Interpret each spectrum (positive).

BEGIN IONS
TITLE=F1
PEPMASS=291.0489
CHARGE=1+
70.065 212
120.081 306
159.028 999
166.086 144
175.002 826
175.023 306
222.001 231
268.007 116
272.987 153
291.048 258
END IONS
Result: [M+K]+ of C10H12N4O4; best candidate, uncertain: Deoxyinosine, O=c1[nH]cnc2c1ncn2C1CC(O)C(CO)O1. This ion alone may not settle the call. tR 0.5 min.
Peaks:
m/z 291.048 C10H12KN4O4+ (precursor)
m/z 166.086 C9H12NO2+
m/z 120.081 C8H10N+
m/z 70.065 C4H8N+

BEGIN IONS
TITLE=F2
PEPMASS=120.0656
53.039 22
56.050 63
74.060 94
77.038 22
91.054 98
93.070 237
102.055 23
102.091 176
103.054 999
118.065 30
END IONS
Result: Composition C4H10NO3+; not identified further. tR 0.6 min.

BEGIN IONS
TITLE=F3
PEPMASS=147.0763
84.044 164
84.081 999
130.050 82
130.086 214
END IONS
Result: Composition C5H11N2O3+; not identified further. tR 0.4 min.

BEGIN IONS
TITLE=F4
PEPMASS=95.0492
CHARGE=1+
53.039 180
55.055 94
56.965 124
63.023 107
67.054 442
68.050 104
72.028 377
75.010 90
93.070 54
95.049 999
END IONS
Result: Composition C6H7O+; not identified further. A better scan would help confirm this. tR 0.5 min.

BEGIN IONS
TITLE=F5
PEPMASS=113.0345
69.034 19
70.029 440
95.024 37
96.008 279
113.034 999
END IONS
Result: [M+H]+ of C4H4N2O2, probably Uracil, O=c1cc[nH]c(=O)[nH]1. Likely class: Diazines. tR 0.6 min.
Peaks:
m/z 113.034 C4H5N2O2+ (precursor)
m/z 96.008 C4H2NO2+
m/z 95.024 C4H3N2O+
m/z 70.029 C3H4NO+
Structure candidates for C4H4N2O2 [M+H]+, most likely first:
Uracil, O=c1cc[nH]c(=O)[nH]1, p=0.80
not listed, p=0.20

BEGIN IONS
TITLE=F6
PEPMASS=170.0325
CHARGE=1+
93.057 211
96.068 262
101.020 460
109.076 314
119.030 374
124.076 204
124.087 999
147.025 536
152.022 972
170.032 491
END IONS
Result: Composition C4H9KN3O2+; not identified further. This ion alone may not settle the call. Some main peaks are unassigned, so the spectrum may be mixed. tR 0.4 min.

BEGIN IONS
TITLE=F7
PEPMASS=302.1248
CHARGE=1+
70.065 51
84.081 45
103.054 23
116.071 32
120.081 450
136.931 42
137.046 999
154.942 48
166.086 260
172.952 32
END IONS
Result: Candidate ion formulas, none certain: C14H16N5O3+ 0.88. The first would be C14H15N5O3 as [M+H]+. If C14H16N5O3+: assigned ions: 166.086 C9H12NO2+, 137.046 C5H5N4O+, 120.081 C8H10N+, 84.081 C5H10N+, 70.065 C4H8N+. tR 0.5 min.

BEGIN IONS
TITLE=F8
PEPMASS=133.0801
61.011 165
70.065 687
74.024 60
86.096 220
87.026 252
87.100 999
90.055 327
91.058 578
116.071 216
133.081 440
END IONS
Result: Composition C4H10N3O2+; not identified further. The selected precursor is its M+1 isotope peak. tR 0.4 min.

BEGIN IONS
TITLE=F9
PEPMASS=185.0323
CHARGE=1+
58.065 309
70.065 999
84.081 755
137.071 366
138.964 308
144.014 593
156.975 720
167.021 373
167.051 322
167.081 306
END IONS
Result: Ion formula probably C5H10KN2O3+. A better scan would help confirm this. tR 0.3 min.

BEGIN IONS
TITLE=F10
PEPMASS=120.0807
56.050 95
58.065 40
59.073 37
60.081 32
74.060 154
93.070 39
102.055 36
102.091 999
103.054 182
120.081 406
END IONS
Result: Composition C8H10N+; not identified further. A better scan would help confirm this. tR 0.4 min.

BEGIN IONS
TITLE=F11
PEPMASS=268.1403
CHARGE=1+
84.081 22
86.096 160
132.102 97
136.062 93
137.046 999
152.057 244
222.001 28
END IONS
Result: Ion C11H18N5O3+, likely [M+H]+ of C11H17N5O3; structure open. Likely class: Carboxylic acids and derivatives. tR 0.5 min.
Peaks:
m/z 152.057 C5H6N5O+
m/z 137.046 C5H5N4O+
m/z 136.062 C5H6N5+
m/z 132.102 C6H14NO2+
m/z 86.096 C5H12N+

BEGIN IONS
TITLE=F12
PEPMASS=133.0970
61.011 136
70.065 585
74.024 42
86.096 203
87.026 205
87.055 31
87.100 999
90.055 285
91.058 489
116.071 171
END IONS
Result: Composition C5H13N2O2+; not identified further. Some main peaks are unassigned, so the spectrum may be mixed. tR 0.4 min.

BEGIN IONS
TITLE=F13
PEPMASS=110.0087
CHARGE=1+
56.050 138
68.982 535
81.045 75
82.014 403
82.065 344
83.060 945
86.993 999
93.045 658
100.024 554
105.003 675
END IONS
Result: Likely magnesium adduct ion: MgC3H4NO2+. tR 0.5 min.

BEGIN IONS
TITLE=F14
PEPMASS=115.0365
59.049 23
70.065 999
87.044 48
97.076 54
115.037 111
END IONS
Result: No annotation. tR 0.3 min.

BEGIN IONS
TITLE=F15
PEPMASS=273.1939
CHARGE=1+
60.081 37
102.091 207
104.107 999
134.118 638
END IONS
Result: Low-mass fragments fit 134.118 C6H16NO2+, 104.107 C5H14NO+, 102.091 C5H12NO+. Commonly read as 104.107 (choline), though other structures fit. tR 0.3 min.

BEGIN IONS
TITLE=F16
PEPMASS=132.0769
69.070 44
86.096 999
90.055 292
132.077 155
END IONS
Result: Composition C4H10N3O2+; not identified further. Some main peaks are unassigned, so the spectrum may be mixed. tR 0.4 min.

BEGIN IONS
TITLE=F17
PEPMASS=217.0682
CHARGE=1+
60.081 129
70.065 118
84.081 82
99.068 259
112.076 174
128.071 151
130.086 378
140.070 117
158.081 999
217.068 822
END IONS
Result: Low-mass fragments fit 140.070 C7H10NO2+, 112.076 C6H10NO+, 70.065 C4H8N+. tR 0.4 min.

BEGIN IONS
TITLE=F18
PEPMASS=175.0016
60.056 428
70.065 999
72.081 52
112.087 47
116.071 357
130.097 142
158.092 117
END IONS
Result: Ion formula probably C5H4KN4O+. This ion alone may not settle the call. Some main peaks are unassigned, so the spectrum may be mixed. tR 0.3 min.

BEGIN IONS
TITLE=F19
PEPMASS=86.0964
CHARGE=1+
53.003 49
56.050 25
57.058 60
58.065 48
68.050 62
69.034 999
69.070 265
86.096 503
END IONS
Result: Composition C5H12N+; not identified further. tR 0.3 min.

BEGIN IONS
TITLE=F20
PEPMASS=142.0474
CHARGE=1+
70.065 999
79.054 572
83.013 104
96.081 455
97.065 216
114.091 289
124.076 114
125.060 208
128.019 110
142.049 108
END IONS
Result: Ion formula probably C4H9NNaO3+. A better scan would help confirm this. tR 0.4 min.

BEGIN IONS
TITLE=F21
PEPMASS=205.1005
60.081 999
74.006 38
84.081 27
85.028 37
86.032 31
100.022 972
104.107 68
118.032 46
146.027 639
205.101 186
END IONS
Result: Ion formula probably C8H17N2O2S+. Likely class: Carboxylic acids and derivatives. tR 0.4 min.
Peaks:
m/z 205.101 C8H17N2O2S+ (precursor)
m/z 146.027 C5H8NO2S+
m/z 118.032 C4H8NOS+
m/z 104.107 C5H14NO+
m/z 100.022 C4H6NS+
m/z 60.081 C3H10N+
Structure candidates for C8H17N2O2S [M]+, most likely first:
C[N+](C)(C)CC1NC(C(=O)O)CS1 (in silico), p=0.17
not listed, p=0.83

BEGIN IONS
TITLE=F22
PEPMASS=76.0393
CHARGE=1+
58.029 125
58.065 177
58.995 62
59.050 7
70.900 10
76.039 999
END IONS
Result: Ion C2H6NO2+, likely [M+H]+ of C2H5NO2; structure open. tR 0.5 min.

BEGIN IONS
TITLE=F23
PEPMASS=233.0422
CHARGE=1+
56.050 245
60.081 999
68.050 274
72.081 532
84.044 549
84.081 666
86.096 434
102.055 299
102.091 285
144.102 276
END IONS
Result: Low-mass fragments fit 102.055 C4H8NO2+, 84.081 C5H10N+, 84.044 C4H6NO+, 72.081 C4H10N+, 68.050 C4H6N+, 56.050 C3H6N+. Commonly read as 84.081 (lysine or pipecolate immonium), 84.044 (glutamate or glutamine fragment), though other structures fit. tR 0.4 min.

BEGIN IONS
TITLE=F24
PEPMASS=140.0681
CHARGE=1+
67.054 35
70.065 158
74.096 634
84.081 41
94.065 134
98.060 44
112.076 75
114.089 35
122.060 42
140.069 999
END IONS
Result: Ion formula probably C5H11NNaO2+. tR 0.4 min.

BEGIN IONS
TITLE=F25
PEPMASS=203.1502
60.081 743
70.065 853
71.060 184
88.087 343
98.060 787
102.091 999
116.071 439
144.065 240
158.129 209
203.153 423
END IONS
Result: [M+H]+ of C8H18N4O2; a weak lead is Symmetric dimethylarginine, CN=C(NC)NCCCC(N)C(=O)O or something close to it. Likely class: Carboxylic acids and derivatives. tR 0.3 min.
Peaks:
m/z 158.129 C7H16N3O+
m/z 116.071 C5H10NO2+
m/z 102.091 C5H12NO+
m/z 98.060 C5H8NO+
m/z 88.087 C3H10N3+
m/z 71.060 C3H7N2+
m/z 70.065 C4H8N+
m/z 60.081 C3H10N+
Structure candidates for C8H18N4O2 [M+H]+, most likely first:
Symmetric dimethylarginine, CN=C(NC)NCCCC(N)C(=O)O, p=0.41
not listed, p=0.59

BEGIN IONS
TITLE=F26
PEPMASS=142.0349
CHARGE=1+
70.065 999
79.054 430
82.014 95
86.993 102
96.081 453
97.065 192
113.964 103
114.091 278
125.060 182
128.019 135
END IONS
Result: No confident match or formula. tR 0.4 min.

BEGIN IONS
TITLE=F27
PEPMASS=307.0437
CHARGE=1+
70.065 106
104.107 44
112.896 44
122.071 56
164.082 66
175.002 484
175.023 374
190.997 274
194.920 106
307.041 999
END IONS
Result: Precursor loses C5H8O4 to 175.002. Low-mass fragments fit 122.071 C6H8N3+, 104.107 C5H14NO+, 70.065 C4H8N+. Commonly read as 70.065 (proline immonium), though other structures fit. Candidate ion formulas, none certain: C8H12N4O7P+ 0.27. tR 0.4 min.

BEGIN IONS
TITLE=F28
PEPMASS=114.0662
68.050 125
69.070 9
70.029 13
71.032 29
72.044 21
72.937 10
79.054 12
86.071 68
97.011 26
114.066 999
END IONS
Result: Composition C4H8N3O+; not identified further. tR 0.6 min.

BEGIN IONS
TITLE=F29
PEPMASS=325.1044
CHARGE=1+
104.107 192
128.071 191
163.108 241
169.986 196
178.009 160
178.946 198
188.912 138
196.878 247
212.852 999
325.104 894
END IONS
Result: Low-mass fragments fit 163.108 C6H15N2O3+, 128.071 C6H10NO2+, 104.107 C5H14NO+. Commonly read as 104.107 (choline), though other structures fit. tR 0.3 min.

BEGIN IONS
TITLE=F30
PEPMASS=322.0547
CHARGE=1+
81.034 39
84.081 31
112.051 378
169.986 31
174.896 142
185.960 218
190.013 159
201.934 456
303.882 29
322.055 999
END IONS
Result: Ion formula probably C10H13KN5O5+. This ion alone may not settle the call. tR 0.4 min.

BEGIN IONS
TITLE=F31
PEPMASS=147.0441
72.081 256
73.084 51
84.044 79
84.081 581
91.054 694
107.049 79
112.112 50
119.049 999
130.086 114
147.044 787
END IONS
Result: Precursor loses CO to 119.049. Low-mass fragments fit 107.049 C7H7O+, 91.054 C7H7+, 84.081 C5H10N+, 84.044 C4H6NO+, 72.081 C4H10N+. Commonly read as 91.054 (benzyl or tropylium), 84.081 (lysine or pipecolate immonium), though other structures fit. tR 0.6 min.

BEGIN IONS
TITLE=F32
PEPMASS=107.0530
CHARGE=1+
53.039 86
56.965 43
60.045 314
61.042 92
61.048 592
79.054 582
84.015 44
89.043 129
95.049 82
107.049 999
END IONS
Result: Composition C3H8NO3+; not identified further. The selected precursor is its M+1 isotope peak. tR 0.4 min.

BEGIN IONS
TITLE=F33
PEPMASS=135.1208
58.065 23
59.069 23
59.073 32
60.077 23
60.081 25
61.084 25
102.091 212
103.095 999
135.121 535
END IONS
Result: Ion formula probably C6H16NO2+. The selected precursor is its M+1 isotope peak. tR 0.4 min.

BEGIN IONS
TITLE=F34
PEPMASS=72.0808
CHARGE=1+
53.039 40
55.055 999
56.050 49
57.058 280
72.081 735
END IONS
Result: Composition C4H10N+; not identified further. tR 0.4 min.
Peaks:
m/z 72.081 C4H10N+ (precursor)
m/z 56.050 C3H6N+
m/z 55.055 C4H7+

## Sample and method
Sample origin: Mus musculus
MS platform: Q Exactive
Study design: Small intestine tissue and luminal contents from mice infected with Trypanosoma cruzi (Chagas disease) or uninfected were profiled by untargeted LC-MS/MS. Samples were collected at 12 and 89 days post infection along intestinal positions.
Run details: setting: jejunum; health: healthy; method: C8 reverse phase, positive mode, Q Exactive ddMS2; distance from anus: 35 cm; treatment: uninfected control; material: small intestine tissue; time: 89 days post infection
Data set: Mice GIMap Small-Intestine Positive
